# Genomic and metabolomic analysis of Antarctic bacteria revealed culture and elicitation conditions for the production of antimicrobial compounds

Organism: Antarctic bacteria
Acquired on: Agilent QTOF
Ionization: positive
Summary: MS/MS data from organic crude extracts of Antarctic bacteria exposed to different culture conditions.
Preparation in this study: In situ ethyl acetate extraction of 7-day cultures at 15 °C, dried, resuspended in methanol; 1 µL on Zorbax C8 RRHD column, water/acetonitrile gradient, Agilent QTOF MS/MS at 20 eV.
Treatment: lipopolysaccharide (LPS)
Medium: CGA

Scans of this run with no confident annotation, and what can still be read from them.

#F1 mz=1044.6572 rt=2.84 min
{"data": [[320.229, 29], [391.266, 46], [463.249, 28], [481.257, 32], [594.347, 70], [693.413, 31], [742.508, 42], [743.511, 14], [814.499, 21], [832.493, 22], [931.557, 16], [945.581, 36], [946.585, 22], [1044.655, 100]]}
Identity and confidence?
Likely formula C52H91N7O13 ([M+Na]+, ion C52H91N7NaO13+). Class: Peptidomimetics.
Structure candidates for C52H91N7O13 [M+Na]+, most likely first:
  CC(C)CCCCCCCCCC1CC(=O)NC(CCC(=O)O)C(=O)NC(CC(C)C)C(=O)NC(CC(C)C)C(=O)NC(C(C)C)C(=O)NC(CC(=O)O)C(=O)NC(CC(C)C)C(=O)NC(C(C)C)C(=O)O1, p=30%
  CCC(C)CCCCCCCCC1CC(=O)NC(CCC(=O)O)C(=O)NC(CC(C)C)C(=O)NC(CC(C)C)C(=O)NC(C(C)C)C(=O)NC(CC(=O)O)C(=O)NC(CC(C)C)C(=O)NC(C(C)C)C(=O)O1, p=11%
  none of these, p=59%

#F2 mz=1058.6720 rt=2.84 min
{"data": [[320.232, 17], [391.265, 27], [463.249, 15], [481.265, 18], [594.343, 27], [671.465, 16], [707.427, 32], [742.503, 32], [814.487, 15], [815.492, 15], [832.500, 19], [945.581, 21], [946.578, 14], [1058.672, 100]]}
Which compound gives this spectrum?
[M+Na]+ of C53H93N7O13; a weak lead is CC(C)CCCCCCCCCCC1OC(=O)C(CC(C)C)NC(=O)C(CC(C)C)NC(=O)C(CC(=O)O)NC(=O)C(C(C)C)NC(=O)C(CC(C)C)NC(=O)C(CC(C)C)NC(=O)C(CCC(=O)O)NC1=O or something close to it. Class: Peptidomimetics.

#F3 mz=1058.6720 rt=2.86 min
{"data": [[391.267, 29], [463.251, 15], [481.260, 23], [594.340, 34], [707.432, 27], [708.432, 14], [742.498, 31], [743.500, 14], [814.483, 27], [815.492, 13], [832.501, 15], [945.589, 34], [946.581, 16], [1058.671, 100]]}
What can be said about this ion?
[M+Na]+ of C53H93N7O13; a weak lead is CC(C)CCCCCCCCCCC1OC(=O)C(CC(C)C)NC(=O)C(CC(C)C)NC(=O)C(CC(=O)O)NC(=O)C(C(C)C)NC(=O)C(CC(C)C)NC(=O)C(CC(C)C)NC(=O)C(CCC(=O)O)NC1=O or something close to it. Class: Peptidomimetics.

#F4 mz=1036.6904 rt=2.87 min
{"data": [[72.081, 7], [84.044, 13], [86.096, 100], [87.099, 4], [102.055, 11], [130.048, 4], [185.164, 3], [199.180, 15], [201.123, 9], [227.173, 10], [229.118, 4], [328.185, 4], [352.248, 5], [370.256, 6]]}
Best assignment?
Likely formula C53H93N7O13 ([M+H]+, ion C53H94N7O13+). Class: Peptidomimetics.
Structure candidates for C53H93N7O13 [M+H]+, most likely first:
  Surfactin C, CC(C)CCCCCCCCCC1CC(O)=NC(CCC(=O)O)C(O)=NC(CC(C)C)C(O)=NC(CC(C)C)C(O)=NC(C(C)C)C(O)=NC(CC(=O)O)C(O)=NC(CC(C)C)C(O)=NC(CC(C)C)C(=O)O1, p=30%
  CCCCCCCCCCCCC1CC(=O)NC(CCC(=O)O)C(=O)NC(CC(C)C)C(=O)NC(CC(C)C)C(=O)NC(C(C)C)C(=O)NC(CC(=O)O)C(=O)NC(CC(C)C)C(=O)NC(CC(C)C)C(=O)O1, p=8%
  CCC(C)CCCCCCCCC1CC(O)=NC(CCC(=O)O)C(O)=NC(CC(C)C)C(O)=NC(CC(C)C)C(O)=NC(C(C)C)C(O)=NC(CC(=O)O)C(O)=NC(CC(C)C)C(O)=NC(CC(C)C)C(=O)O1, p=7%
  CCC(C)CCCCCCCCC1CC(=O)NC(CCC(=O)O)C(=O)NC(CC(C)C)C(=O)NC(CC(C)C)C(=O)NC(C(C)C)C(=O)NC(CC(=O)O)C(=O)NC(CC(C)C)C(=O)NC(C(C)CC)C(=O)O1, p=5%
  [Ile7]-surfactin, CCC(C)C1NC(=O)C(CC(C)C)NC(=O)C(CC(=O)O)NC(=O)C(C(C)C)NC(=O)C(CC(C)C)NC(=O)C(CC(C)C)NC(=O)C(CCC(=O)O)NC(=O)CC(CCCCCCCCCC(C)C)OC1=O, p=4%
  none of these, p=46%
Assigned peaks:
  72.081 = C4H10N+
  84.044 = C4H6NO+
  86.096 = C5H12N+
  102.055 = C4H8NO2+
  199.180 = C11H23N2O+
  201.123 = C9H17N2O3+

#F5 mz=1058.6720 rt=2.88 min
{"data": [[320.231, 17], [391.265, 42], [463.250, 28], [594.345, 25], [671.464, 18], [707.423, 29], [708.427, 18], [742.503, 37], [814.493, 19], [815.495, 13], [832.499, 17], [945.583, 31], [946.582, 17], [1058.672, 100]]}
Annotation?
[M+Na]+ of C53H93N7O13; a weak lead is CC(C)CCCCCCCCCCC1OC(=O)C(CC(C)C)NC(=O)C(CC(C)C)NC(=O)C(CC(=O)O)NC(=O)C(C(C)C)NC(=O)C(CC(C)C)NC(=O)C(CC(C)C)NC(=O)C(CCC(=O)O)NC1=O or something close to it. Class: Peptidomimetics.

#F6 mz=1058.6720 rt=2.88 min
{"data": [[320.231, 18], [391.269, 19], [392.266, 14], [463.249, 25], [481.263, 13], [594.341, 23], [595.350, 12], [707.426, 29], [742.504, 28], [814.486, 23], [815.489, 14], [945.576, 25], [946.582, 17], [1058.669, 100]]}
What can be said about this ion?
[M+Na]+ of C53H93N7O13; a weak lead is CC(C)CCCCCCCCCCC1OC(=O)C(CC(C)C)NC(=O)C(CC(C)C)NC(=O)C(CC(=O)O)NC(=O)C(C(C)C)NC(=O)C(CC(C)C)NC(=O)C(CC(C)C)NC(=O)C(CCC(=O)O)NC1=O or something close to it. Class: Peptidomimetics.

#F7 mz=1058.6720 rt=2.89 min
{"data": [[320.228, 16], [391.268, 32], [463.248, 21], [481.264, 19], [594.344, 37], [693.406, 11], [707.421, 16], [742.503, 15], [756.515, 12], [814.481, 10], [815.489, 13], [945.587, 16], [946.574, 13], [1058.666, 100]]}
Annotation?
[M+Na]+ of C53H93N7O13; a weak lead is CCCCCCCCCCCCCC1CC(=O)NC(CCC(=O)O)C(=O)NC(C(C)C)C(=O)NC(CC(C)C)C(=O)NC(C(C)C)C(=O)NC(CC(=O)O)C(=O)NC(CC(C)C)C(=O)NC(CC(C)C)C(=O)O1 or something close to it. Class: Peptidomimetics. A better scan would help confirm this.

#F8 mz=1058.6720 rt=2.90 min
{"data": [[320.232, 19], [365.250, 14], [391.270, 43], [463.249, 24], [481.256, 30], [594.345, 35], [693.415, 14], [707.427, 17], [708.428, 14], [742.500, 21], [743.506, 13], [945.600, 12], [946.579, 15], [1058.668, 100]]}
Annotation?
[M+Na]+ of C53H93N7O13; a weak lead is CCCCCCCCCCCCCC1CC(=O)NC(CCC(=O)O)C(=O)NC(C(C)C)C(=O)NC(CC(C)C)C(=O)NC(C(C)C)C(=O)NC(CC(=O)O)C(=O)NC(CC(C)C)C(=O)NC(CC(C)C)C(=O)O1 or something close to it. Class: Peptidomimetics. A better scan would help confirm this.

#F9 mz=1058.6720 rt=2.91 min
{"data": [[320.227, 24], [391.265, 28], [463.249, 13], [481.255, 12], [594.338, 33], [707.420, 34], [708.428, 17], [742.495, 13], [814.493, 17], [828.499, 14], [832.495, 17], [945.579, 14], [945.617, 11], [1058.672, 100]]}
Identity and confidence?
Likely formula C53H93N7O13 ([M+Na]+, ion C53H93N7NaO13+). Class: Peptidomimetics. A better scan would help confirm this.
Structure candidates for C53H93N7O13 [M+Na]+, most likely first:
  Surfactin C, CC(C)CCCCCCCCCC1CC(O)=NC(CCC(=O)O)C(O)=NC(CC(C)C)C(O)=NC(CC(C)C)C(O)=NC(C(C)C)C(O)=NC(CC(=O)O)C(O)=NC(CC(C)C)C(O)=NC(CC(C)C)C(=O)O1, p=21%
  none of these, p=79%

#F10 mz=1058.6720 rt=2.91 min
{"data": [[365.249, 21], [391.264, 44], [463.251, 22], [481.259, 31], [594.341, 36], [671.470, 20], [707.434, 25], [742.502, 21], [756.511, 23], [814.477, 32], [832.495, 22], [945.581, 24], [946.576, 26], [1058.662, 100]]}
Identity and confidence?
Likely formula C53H93N7O13 ([M+Na]+, ion C53H93N7NaO13+). Class: Peptidomimetics.
Structure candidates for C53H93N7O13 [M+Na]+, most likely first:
  CC(C)CCCCCCCCCCC1OC(=O)C(CC(C)C)NC(=O)C(CC(C)C)NC(=O)C(CC(=O)O)NC(=O)C(C(C)C)NC(=O)C(CC(C)C)NC(=O)C(CC(C)C)NC(=O)C(CCC(=O)O)NC1=O, p=8%
  CCCCCCCCCCCCC1CC(=O)NC(CCC(=O)O)C(=O)NC(CC(C)C)C(=O)NC(CC(C)C)C(=O)NC(C(C)C)C(=O)NC(CC(=O)O)C(=O)NC(CC(C)C)C(=O)NC(CC(C)C)C(=O)O1, p=4%
  none of these, p=88%

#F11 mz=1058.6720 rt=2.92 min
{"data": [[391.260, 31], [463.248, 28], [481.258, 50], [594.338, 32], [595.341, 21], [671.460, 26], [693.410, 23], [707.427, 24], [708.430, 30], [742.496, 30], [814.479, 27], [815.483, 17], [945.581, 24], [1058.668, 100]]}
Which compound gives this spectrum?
[M+Na]+ of C53H93N7O13; a weak lead is CCCCCCCCCCCCCC1CC(=O)NC(CCC(=O)O)C(=O)NC(C(C)C)C(=O)NC(CC(C)C)C(=O)NC(C(C)C)C(=O)NC(CC(=O)O)C(=O)NC(CC(C)C)C(=O)NC(CC(C)C)C(=O)O1 or something close to it. Class: Peptidomimetics.

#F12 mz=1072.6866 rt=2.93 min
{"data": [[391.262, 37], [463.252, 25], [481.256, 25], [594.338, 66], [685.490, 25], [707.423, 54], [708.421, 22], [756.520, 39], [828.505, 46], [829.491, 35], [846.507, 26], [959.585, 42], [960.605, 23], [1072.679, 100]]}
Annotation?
[M+Na]+ of C54H95N7O13; a weak lead is Surfactin D, CC(C)CCCCCCCCCCC1CC(=O)NC(CCC(=O)O)C(=O)NC(CC(C)C)C(=O)NC(CC(C)C)C(=O)NC(C(C)C)C(=O)NC(CC(=O)O)C(=O)NC(CC(C)C)C(=O)NC(CC(C)C)C(=O)O1 or something close to it. Class: Peptidomimetics.

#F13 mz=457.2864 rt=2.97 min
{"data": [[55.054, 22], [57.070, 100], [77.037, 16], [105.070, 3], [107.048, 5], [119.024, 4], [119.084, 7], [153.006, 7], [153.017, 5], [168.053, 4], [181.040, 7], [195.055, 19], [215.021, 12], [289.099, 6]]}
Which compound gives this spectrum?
Likely formula C28H41O3P ([M+H]+, ion C28H42O3P+). Class: Benzene and substituted derivatives.
Assigned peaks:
  55.054 = C4H7+
  57.070 = C4H9+
  77.037 = C6H5+
  119.084 = C9H11+
  289.099 = C16H18O3P+

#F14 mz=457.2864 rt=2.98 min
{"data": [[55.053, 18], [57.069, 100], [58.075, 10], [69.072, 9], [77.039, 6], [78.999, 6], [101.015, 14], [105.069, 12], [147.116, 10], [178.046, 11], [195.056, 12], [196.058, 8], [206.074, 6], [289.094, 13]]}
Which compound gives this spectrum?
Likely formula C28H41O3P ([M+H]+, ion C28H42O3P+).
Assigned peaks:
  55.053 = C4H7+
  57.069 = C4H9+
  77.039 = C6H5+
  105.069 = C8H9+
  147.116 = C11H15+

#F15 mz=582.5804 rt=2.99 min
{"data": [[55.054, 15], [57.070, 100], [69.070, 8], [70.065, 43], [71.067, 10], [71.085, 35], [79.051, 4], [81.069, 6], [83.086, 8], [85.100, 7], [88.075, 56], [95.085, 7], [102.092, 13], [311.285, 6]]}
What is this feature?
Formula candidates: C37H76NO3+ (76% of fragment height). If right, neutral C37H75NO3, [M+H]+. Assuming C37H76NO3+: fragments: 102.092 C5H12NO+, 95.085 C7H11+, 88.075 C4H10NO+, 85.100 C6H13+, 83.086 C6H11+, 81.069 C6H9+, 71.085 C5H11+, 70.065 C4H8N+, 69.070 C5H9+, 57.070 C4H9+, 55.054 C4H7+.
